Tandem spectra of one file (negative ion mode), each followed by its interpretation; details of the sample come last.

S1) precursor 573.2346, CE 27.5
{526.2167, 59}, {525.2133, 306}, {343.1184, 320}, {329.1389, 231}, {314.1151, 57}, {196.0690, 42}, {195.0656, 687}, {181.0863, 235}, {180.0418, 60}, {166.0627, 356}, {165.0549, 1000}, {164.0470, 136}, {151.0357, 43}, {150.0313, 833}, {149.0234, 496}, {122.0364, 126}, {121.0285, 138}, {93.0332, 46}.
By mass alone: 150.0313 C6H4N3O2-, 122.0364 C5H4N3O-.

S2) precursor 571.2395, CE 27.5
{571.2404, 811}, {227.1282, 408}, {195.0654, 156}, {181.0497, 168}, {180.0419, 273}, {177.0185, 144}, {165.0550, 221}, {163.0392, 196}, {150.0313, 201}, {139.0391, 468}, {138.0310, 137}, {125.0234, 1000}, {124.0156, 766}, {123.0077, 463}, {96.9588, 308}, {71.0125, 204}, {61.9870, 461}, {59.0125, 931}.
By mass alone: 150.0313 C6H4N3O2-, 138.0310 C5H4N3O2-.

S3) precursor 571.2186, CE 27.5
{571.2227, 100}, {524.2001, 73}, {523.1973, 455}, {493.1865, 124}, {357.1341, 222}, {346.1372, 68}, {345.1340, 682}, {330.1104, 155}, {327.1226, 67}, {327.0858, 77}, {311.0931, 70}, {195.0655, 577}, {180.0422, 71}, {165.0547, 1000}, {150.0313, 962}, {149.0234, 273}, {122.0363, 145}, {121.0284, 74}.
Assigned ions: 523.1973 C29H31O9-, 357.1341 C20H21O6-, 345.1340 C19H21O6-, 195.0655 C10H11O4-. C30H35O11-; most likely C30H36O11 as [M-H]-. No structure assigned.

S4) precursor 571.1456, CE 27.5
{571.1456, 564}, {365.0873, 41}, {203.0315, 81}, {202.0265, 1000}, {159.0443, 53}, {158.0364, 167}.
Ion formula probably C28H27O13-. (p = 0.56).

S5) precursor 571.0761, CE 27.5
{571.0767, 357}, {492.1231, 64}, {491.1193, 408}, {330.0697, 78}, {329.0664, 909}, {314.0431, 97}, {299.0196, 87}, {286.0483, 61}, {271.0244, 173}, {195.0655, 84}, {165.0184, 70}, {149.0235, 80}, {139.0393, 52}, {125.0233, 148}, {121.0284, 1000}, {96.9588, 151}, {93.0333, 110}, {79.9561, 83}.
Losses from the precursor: SO3 to 491.1193. Peaks explained: 491.1193 C23H23O12-, 329.0664 C17H13O7-, 139.0393 C7H7O3-. Ion formula probably C23H23O15S-. (p = 0.73).

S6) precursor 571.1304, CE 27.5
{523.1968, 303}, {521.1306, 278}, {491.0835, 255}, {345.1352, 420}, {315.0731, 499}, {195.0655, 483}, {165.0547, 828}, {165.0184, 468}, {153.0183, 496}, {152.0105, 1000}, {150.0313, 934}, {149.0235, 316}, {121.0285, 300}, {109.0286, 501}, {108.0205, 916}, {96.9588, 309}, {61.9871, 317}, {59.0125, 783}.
By mass alone: 150.0313 C6H4N3O2-, 108.0205 C4H2N3O-. Formula candidates: C19H24N8O11P-, score 0.37.

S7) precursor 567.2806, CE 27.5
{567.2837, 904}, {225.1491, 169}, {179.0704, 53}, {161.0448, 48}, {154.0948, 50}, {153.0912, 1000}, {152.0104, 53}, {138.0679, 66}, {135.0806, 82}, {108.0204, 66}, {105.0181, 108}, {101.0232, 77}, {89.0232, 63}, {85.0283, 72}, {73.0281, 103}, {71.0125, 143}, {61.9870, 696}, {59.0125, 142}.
By mass alone: 138.0679 C6H8N3O-, 108.0204 C4H2N3O-.

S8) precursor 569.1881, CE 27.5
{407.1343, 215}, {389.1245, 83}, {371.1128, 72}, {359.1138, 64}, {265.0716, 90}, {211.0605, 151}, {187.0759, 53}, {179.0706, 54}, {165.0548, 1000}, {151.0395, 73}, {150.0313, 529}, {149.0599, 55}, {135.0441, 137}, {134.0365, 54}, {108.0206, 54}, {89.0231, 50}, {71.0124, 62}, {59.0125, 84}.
By mass alone: 150.0313 C6H4N3O2-, 108.0206 C4H2N3O-. Formula candidates: C27H29N4O10-, score 0.09.

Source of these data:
Source given for the study: Carya illinoinensis
Acquired on: Q Exactive
Study: Reference metabolome of Carya illinoinensis, several tissues, redundant spectra removed
